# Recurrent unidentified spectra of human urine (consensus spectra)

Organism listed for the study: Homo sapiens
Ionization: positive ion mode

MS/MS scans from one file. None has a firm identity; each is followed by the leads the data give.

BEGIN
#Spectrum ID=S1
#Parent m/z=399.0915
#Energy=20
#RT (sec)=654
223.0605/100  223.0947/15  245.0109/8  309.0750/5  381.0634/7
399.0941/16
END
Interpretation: Ion C17H19O11+, likely [M+H]+ of C17H18O11; structure open. A better scan would help confirm this.
Fragment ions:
  399.0941 C17H19O11+ precursor
  223.0605 C11H11O5+

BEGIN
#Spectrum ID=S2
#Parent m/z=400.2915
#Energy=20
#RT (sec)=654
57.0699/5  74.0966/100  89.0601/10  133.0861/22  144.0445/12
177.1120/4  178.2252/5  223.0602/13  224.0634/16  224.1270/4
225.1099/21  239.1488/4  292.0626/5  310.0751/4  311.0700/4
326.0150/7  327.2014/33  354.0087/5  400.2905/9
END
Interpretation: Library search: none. No confident formula. Small ions: 133.0861 C6H13O3+, 89.0601 C4H9O2+, 74.0966 C4H12N+.

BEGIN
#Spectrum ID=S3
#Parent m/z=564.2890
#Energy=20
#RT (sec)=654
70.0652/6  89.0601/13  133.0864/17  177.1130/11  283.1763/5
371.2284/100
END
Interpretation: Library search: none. No confident formula. Small ions: 133.0864 C6H13O3+, 89.0601 C4H9O2+, 70.0652 C4H8N+.

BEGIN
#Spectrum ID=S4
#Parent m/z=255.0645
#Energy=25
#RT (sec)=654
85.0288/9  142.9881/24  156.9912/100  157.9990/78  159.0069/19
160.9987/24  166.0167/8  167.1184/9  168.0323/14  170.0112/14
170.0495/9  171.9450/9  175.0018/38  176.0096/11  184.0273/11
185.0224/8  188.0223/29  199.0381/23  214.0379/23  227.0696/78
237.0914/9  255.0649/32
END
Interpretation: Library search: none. Tentative formulas, best first: C9H12N4O3P+, score 0.57; C10H12ClN4O2+, score 0.13. Top candidate: [M+H]+ of C9H11N4O3P. If C9H12N4O3P+: peaks explained: 214.0379 C7H9N3O3P+, 188.0223 C5H7N3O3P+. Neutral losses: CO to 227.0696.

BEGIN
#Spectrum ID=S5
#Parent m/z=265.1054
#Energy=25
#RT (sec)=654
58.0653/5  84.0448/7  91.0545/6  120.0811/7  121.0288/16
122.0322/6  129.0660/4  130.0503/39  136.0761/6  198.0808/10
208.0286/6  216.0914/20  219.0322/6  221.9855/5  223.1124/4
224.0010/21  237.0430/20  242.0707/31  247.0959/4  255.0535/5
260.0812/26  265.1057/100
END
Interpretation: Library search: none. No confident formula. Small ions: 136.0761 C8H10NO+, 130.0503 C5H8NO3+, 129.0660 C5H9N2O2+, 120.0811 C8H10N+, 91.0545 C7H7+, 84.0448 C4H6NO+, 58.0653 C3H8N+.

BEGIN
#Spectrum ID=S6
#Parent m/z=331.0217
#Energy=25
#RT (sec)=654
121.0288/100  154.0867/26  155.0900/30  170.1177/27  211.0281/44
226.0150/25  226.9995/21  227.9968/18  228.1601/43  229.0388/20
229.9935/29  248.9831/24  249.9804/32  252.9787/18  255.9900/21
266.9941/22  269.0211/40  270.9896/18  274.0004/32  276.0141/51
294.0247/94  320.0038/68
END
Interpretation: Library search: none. No confident formula. Neutral losses: C2H5NO2 to 255.9900.

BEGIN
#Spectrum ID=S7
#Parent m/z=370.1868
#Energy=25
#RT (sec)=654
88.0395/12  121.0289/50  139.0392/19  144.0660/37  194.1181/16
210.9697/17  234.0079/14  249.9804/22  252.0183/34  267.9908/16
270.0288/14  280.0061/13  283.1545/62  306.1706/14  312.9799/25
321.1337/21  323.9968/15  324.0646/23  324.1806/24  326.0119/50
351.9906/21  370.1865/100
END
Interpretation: Best ion formula, uncertain: C18H28NO7+.

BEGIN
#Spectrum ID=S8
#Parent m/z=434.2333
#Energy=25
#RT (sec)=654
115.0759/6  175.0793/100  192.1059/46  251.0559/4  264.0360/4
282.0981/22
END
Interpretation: Best ion formula, uncertain: C19H36N3O6S+.
Fragment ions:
  192.1059 C8H18NO2S+
  175.0793 C8H15O2S+
  115.0759 C6H11O2+
